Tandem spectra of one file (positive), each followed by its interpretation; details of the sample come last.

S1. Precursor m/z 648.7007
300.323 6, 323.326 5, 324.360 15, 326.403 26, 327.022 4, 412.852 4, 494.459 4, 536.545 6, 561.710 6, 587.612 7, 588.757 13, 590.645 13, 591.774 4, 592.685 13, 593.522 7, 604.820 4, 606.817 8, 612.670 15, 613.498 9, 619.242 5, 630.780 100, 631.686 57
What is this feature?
Reads as inorganic or metal-containing ion. Retention 4438 s.

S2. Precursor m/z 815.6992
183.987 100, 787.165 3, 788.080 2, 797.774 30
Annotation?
Composition C47H96N2O6P+; not identified further. Retention 4457 s.

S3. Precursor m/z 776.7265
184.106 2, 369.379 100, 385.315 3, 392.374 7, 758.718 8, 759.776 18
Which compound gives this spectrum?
Best ion formula, uncertain: C53H94NO2+. Much of the strong signal is not assigned to this ion. Retention 4511 s.

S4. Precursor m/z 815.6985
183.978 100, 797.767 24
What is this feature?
Best ion formula, uncertain: C47H96N2O6P+. Retention 4525 s.

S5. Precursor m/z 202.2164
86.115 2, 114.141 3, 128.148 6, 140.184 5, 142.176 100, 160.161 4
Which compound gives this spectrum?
Best ion formula, uncertain: C12H28NO+. Much of the strong signal is not assigned to this ion. Retention 4561 s.

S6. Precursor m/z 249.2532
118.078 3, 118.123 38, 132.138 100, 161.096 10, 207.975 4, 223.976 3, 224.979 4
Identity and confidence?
Low-mass fragments fit 132.138 C7H18NO+, 118.123 C6H16NO+. No confident formula. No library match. Retention 4565 s.

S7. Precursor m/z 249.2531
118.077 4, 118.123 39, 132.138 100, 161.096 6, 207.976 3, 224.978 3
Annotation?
Low-mass fragments fit 132.138 C7H18NO+, 118.123 C6H16NO+. No confident formula. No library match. Retention 4619 s.

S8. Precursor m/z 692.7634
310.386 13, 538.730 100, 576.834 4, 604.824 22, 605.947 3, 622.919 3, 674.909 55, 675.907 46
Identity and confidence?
Reads as inorganic or metal-containing ion. This scan alone may not settle the call. Retention 4643 s.

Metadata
Organism or sample type: Homo sapiens
Mass spectrometer: LTQ Orbitrap Velos
Study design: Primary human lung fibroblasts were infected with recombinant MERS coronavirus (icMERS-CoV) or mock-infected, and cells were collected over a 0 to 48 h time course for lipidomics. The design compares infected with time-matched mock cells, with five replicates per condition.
This injection: method: lipidomics LC-MS/MS, positive mode, HSS T3, LTQ Orbitrap Velos; time: 0 h; treatment: icMERS-CoV infection; material: primary lung fibroblasts
Title: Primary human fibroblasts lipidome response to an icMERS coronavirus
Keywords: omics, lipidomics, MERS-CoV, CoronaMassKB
